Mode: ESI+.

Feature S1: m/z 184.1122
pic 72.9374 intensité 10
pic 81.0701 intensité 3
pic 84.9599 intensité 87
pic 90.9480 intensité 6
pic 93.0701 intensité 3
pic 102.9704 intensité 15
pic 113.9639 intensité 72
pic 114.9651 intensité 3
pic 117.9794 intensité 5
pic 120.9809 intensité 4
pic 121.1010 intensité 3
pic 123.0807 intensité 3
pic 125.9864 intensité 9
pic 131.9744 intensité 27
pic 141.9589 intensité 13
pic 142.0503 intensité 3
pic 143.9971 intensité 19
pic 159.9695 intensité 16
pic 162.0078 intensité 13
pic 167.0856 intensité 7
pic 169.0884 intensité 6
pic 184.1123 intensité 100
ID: Tentative composition C13H14N+. Some main peaks are unassigned, so the spectrum may be mixed. Retention 3.5 min.

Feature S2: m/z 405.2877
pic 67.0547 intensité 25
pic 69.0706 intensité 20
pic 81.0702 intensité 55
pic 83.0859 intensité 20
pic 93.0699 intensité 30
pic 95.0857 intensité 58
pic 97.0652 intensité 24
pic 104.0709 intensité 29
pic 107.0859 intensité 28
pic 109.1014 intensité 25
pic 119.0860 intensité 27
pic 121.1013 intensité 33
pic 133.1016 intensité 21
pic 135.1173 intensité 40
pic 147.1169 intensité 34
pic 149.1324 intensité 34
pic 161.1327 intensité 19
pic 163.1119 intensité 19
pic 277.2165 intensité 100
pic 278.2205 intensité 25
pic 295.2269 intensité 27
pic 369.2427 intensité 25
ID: By mass alone: 161.1327 C12H17+, 149.1324 C11H17+, 147.1169 C11H15+, 135.1173 C10H15+, 133.1016 C10H13+, 121.1013 C9H13+, 119.0860 C9H11+, 109.1014 C8H13+, 107.0859 C8H11+, 104.0709 C4H10NO2+, 97.0652 C6H9O+, 95.0857 C7H11+, 93.0699 C7H9+, 83.0859 C6H11+, 81.0702 C6H9+, 69.0706 C5H9+, 67.0547 C5H7+. No confident formula. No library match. Retention 3.6 min.

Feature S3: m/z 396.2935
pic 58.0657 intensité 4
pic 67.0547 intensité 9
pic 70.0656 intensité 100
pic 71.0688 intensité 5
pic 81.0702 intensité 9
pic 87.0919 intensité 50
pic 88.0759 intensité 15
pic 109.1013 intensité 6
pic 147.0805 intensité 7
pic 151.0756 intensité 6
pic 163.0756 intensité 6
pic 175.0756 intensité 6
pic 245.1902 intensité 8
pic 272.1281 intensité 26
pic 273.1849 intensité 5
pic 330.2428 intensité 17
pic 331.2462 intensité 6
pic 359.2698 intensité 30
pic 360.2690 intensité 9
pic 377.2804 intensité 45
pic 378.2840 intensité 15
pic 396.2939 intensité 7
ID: Tentative composition C22H39N2O4+. The selected precursor is its M+1 isotope peak. Retention 3.9 min.

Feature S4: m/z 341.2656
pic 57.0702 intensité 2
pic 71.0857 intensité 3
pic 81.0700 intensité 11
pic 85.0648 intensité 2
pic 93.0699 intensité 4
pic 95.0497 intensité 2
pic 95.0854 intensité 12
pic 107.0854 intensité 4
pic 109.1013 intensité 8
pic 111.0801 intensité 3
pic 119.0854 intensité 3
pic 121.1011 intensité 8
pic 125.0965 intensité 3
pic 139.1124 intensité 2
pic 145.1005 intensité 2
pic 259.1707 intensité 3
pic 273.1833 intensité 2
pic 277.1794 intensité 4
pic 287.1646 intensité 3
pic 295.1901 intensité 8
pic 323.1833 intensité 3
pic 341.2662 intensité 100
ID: By mass alone: 139.1124 C9H15O+, 125.0965 C8H13O+, 121.1011 C9H13+, 119.0854 C9H11+, 109.1013 C8H13+, 107.0854 C8H11+, 95.0854 C7H11+, 95.0497 C6H7O+, 93.0699 C7H9+, 81.0700 C6H9+, 71.0857 C5H11+, 57.0702 C4H9+. No confident formula. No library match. Retention 4.1 min.

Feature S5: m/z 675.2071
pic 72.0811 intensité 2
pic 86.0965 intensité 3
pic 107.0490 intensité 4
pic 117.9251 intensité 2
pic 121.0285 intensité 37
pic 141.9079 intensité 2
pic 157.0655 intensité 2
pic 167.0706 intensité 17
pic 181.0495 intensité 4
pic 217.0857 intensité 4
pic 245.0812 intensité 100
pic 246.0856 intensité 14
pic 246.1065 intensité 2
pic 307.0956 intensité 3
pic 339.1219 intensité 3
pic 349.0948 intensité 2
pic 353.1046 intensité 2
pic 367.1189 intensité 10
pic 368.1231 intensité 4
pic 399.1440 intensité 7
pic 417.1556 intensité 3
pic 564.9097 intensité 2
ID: Tentative composition C36H35O13+. Retention 4.1 min.
Peak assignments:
- 107.0490 = C7H7O+
- 121.0285 = C7H5O2+
- 167.0706 = C9H11O3+
- 181.0495 = C9H9O4+
- 245.0812 = C14H13O4+
- 367.1189 = C21H19O6+
- 399.1440 = C22H23O7+

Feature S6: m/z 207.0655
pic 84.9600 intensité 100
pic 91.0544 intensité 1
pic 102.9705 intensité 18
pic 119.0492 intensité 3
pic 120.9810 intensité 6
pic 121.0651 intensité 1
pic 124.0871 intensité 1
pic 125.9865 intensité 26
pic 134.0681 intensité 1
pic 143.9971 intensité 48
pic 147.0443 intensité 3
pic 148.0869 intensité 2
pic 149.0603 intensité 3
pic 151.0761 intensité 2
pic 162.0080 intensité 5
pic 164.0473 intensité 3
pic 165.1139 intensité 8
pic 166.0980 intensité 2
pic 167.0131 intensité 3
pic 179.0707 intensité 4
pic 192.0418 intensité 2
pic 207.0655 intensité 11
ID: Reads as calcium adduct ion (CaC5H15N2O4+). Retention 4.1 min.

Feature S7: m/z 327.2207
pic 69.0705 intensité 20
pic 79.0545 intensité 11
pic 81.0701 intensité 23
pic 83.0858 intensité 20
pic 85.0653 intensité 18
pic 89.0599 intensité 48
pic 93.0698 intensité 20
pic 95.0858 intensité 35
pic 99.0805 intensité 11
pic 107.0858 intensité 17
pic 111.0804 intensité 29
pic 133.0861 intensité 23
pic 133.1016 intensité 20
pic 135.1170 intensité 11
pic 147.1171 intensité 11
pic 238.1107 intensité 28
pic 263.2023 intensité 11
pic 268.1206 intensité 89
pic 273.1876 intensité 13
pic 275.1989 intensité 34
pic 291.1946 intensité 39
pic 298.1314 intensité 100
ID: By mass alone: 147.1171 C11H15+, 135.1170 C10H15+, 133.1016 C10H13+, 107.0858 C8H11+, 95.0858 C7H11+, 93.0698 C7H9+, 89.0599 C4H9O2+, 85.0653 C5H9O+, 83.0858 C6H11+, 81.0701 C6H9+, 79.0545 C6H7+, 69.0705 C5H9+. Often a marker: 89.0599 (polyethylene glycol unit); isomers are possible. No confident formula. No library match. Retention 4.2 min.

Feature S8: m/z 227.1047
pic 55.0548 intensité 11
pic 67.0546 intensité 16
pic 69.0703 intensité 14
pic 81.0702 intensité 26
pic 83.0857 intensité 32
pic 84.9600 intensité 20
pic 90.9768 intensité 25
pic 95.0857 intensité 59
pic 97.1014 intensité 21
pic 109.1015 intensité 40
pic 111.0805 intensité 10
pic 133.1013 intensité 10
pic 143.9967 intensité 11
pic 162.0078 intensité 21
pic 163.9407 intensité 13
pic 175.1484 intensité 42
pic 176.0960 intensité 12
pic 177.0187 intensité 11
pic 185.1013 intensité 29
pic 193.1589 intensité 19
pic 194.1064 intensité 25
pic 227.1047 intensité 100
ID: Ion C13H16NaO2+, likely [M+Na]+ of C13H16O2; structure open. Another ion of the same compound would help confirm this. Retention 4.2 min.
Peak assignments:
- 55.0548 = C4H7+
- 67.0546 = C5H7+
- 69.0703 = C5H9+
- 81.0702 = C6H9+
- 83.0857 = C6H11+
- 95.0857 = C7H11+
- 97.1014 = C7H13+
- 109.1015 = C8H13+
- 111.0805 = C7H11O+
- 133.1013 = C10H13+ (C3H3NaO2 lost)
- 227.1047 = C13H16NaO2+ (precursor)

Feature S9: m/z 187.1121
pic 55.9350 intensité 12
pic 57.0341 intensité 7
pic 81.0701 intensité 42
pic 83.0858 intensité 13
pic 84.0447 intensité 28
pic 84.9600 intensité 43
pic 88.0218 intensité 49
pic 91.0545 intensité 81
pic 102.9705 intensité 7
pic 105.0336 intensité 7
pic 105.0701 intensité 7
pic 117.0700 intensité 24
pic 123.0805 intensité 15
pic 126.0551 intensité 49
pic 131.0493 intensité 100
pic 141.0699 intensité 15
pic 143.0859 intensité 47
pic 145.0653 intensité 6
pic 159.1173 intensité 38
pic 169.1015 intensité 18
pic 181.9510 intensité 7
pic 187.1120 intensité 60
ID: Ion C13H15O+, likely [M+H]+ of C13H14O; structure open. Retention 4.2 min.
Peak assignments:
- 57.0341 = C3H5O+
- 81.0701 = C6H9+
- 83.0858 = C6H11+
- 91.0545 = C7H7+ (C6H8O lost)
- 105.0336 = C7H5O+ (C6H10 lost)
- 105.0701 = C8H9+ (C5H6O lost)
- 117.0700 = C9H9+ (C4H6O lost)
- 123.0805 = C8H11O+ (C5H4 lost)
- 131.0493 = C9H7O+ (C4H8 lost)
- 141.0699 = C11H9+ (C2H6O lost)
- 143.0859 = C11H11+ (C2H4O lost)
- 145.0653 = C10H9O+ (C3H6 lost)
- 159.1173 = C12H15+ (CO lost)
- 169.1015 = C13H13+ (H2O lost)
- 187.1120 = C13H15O+ (precursor)

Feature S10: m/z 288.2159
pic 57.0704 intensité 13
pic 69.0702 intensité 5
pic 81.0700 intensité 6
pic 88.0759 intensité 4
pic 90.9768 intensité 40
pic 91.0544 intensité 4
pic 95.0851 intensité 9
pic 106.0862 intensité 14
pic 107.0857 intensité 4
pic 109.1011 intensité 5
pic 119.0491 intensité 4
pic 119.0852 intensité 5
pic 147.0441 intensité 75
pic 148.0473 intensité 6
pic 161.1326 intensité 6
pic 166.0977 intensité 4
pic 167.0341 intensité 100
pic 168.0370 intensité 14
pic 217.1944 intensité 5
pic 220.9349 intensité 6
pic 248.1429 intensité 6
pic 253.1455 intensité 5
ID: Tentative composition C15H30NO4+. This scan alone may not settle the call. Retention 4.4 min.

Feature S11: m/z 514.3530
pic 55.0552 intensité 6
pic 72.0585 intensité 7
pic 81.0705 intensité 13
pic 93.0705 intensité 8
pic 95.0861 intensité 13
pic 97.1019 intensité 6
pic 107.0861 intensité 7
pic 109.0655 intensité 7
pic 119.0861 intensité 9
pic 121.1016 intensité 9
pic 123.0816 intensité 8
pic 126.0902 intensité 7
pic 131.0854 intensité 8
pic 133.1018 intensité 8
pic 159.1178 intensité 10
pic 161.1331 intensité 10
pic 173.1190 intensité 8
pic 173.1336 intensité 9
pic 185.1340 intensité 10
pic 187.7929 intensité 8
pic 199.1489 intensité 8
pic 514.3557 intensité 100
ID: Tentative composition C28H52NO5S+. This scan alone may not settle the call. Retention 4.4 min.
Peak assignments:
- 55.0552 = C4H7+
- 81.0705 = C6H9+
- 93.0705 = C7H9+
- 95.0861 = C7H11+
- 97.1019 = C7H13+
- 107.0861 = C8H11+
- 109.0655 = C7H9O+
- 119.0861 = C9H11+
- 121.1016 = C9H13+
- 123.0816 = C8H11O+
- 131.0854 = C10H11+
- 133.1018 = C10H13+
- 159.1178 = C12H15+
- 161.1331 = C12H17+
- 173.1336 = C13H17+
- 199.1489 = C15H19+
- 514.3557 = C28H52NO5S+ (precursor)

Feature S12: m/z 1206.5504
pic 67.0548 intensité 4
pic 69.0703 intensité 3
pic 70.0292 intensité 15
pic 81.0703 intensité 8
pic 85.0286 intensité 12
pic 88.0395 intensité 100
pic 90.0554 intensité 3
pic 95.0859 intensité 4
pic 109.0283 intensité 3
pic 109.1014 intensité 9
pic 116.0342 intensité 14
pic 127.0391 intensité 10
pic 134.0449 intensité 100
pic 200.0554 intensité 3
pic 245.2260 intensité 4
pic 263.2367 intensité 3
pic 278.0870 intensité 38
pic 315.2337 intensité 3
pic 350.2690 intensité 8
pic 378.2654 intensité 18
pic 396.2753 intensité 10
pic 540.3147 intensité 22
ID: By mass alone: 116.0342 C4H6NO3+, 109.1014 C8H13+, 88.0395 C3H6NO2+, 85.0286 C4H5O2+, 81.0703 C6H9+, 70.0292 C3H4NO+. No confident formula. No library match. Retention 4.5 min.

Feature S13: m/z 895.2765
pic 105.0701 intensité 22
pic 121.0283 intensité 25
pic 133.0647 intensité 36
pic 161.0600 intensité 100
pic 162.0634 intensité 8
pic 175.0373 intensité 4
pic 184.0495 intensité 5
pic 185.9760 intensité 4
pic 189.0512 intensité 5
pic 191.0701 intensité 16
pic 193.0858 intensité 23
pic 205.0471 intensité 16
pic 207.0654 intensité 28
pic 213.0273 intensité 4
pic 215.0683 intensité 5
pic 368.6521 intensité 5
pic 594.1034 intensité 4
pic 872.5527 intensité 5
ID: Ion C46H48NaO17+, likely [M+Na]+ of C46H48O17; structure open. Retention 4.5 min.
Peak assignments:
- 105.0701 = C8H9+
- 121.0283 = C7H5O2+
- 133.0647 = C9H9O+
- 161.0600 = C10H9O2+
- 191.0701 = C11H11O3+
- 193.0858 = C11H13O3+
- 205.0471 = C9H10NaO4+
- 207.0654 = C11H11O4+
- 215.0683 = C11H12NaO3+

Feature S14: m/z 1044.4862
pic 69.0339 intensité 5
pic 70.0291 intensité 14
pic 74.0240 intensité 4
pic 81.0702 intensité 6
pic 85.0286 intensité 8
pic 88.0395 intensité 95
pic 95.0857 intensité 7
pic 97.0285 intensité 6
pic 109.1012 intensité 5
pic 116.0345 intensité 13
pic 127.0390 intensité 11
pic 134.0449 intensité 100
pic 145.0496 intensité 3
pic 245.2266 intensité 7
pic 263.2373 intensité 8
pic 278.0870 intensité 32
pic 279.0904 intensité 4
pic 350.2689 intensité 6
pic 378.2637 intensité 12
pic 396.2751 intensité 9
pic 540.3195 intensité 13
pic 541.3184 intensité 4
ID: By mass alone: 116.0345 C4H6NO3+, 95.0857 C7H11+, 88.0395 C3H6NO2+, 85.0286 C4H5O2+, 81.0702 C6H9+, 70.0291 C3H4NO+. No confident formula. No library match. Retention 4.6 min.

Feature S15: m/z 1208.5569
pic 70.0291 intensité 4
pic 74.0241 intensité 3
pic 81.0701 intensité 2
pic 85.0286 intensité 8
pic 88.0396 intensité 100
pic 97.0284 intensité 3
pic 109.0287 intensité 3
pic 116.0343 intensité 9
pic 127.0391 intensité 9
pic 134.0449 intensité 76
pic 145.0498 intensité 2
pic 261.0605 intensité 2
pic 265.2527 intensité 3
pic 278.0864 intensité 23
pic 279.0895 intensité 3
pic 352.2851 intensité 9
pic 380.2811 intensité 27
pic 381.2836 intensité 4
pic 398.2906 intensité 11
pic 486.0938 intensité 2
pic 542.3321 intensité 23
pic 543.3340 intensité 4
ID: By mass alone: 116.0343 C4H6NO3+, 88.0396 C3H6NO2+, 85.0286 C4H5O2+. No confident formula. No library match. Retention 4.8 min.

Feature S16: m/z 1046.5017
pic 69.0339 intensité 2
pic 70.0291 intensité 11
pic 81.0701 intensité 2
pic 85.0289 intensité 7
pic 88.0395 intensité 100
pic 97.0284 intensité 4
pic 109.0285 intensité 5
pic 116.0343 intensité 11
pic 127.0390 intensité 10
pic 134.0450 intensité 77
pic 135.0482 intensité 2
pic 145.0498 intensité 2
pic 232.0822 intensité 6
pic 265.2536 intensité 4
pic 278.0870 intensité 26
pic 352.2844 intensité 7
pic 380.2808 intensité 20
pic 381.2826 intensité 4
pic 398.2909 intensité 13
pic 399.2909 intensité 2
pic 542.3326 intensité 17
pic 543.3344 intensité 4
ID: By mass alone: 116.0343 C4H6NO3+, 88.0395 C3H6NO2+, 85.0289 C4H5O2+, 70.0291 C3H4NO+. No confident formula. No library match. Retention 4.9 min.

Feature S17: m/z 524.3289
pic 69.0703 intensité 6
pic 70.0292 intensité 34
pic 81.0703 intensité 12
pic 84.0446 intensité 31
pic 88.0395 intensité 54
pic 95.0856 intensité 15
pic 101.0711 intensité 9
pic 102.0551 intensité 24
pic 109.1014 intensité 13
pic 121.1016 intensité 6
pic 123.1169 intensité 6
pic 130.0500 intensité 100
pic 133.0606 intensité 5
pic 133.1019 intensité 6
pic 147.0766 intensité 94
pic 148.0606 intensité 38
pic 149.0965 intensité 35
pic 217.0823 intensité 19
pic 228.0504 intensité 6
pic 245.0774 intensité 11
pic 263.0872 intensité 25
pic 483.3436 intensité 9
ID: By mass alone: 149.0965 C10H13O+, 147.0766 C5H11N2O3+, 133.1019 C10H13+, 130.0500 C5H8NO3+, 123.1169 C9H15+, 121.1016 C9H13+, 109.1014 C8H13+, 102.0551 C4H8NO2+, 101.0711 C4H9N2O+, 95.0856 C7H11+, 88.0395 C3H6NO2+, 84.0446 C4H6NO+, 81.0703 C6H9+, 70.0292 C3H4NO+, 69.0703 C5H9+. Often a marker: 84.0446 (glutamate or glutamine fragment); isomers are possible. No confident formula. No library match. Retention 5.1 min.

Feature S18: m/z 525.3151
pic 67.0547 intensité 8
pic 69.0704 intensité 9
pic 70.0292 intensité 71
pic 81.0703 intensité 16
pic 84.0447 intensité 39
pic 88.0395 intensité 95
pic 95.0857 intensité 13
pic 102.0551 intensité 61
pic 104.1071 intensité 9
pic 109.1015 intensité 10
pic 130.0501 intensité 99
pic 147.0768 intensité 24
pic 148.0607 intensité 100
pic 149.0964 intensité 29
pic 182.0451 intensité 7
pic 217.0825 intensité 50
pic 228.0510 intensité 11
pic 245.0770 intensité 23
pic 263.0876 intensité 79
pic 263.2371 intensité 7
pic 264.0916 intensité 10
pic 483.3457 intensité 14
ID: By mass alone: 147.0768 C5H11N2O3+, 130.0501 C5H8NO3+, 109.1015 C8H13+, 104.1071 C5H14NO+, 102.0551 C4H8NO2+, 95.0857 C7H11+, 88.0395 C3H6NO2+, 84.0447 C4H6NO+, 81.0703 C6H9+, 70.0292 C3H4NO+, 69.0704 C5H9+, 67.0547 C5H7+. Often a marker: 84.0447 (glutamate or glutamine fragment); isomers are possible. No confident formula. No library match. Retention 5.1 min.

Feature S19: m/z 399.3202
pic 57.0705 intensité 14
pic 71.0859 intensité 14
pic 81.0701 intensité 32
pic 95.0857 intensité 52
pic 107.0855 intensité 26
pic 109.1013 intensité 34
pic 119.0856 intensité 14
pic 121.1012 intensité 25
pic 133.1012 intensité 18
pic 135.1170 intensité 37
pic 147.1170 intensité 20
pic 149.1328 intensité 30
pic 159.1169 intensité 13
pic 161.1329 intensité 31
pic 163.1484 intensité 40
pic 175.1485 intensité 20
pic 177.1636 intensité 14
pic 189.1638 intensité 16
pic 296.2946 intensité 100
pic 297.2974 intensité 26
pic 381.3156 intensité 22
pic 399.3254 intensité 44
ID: By mass alone: 163.1484 C12H19+, 161.1329 C12H17+, 159.1169 C12H15+, 149.1328 C11H17+, 147.1170 C11H15+, 135.1170 C10H15+, 133.1012 C10H13+, 121.1012 C9H13+, 119.0856 C9H11+, 109.1013 C8H13+, 107.0855 C8H11+, 95.0857 C7H11+, 81.0701 C6H9+, 71.0859 C5H11+, 57.0705 C4H9+. Ranked ion formulas (unconfirmed): C22H43N2O4+ 0.20. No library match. Retention 5.2 min.

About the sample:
Organism: Mus musculus
Acquired on: Q Exactive
Strain: C57BL/6N
Material: feces
Method: C18 UHPLC, Q Exactive, positive mode
Data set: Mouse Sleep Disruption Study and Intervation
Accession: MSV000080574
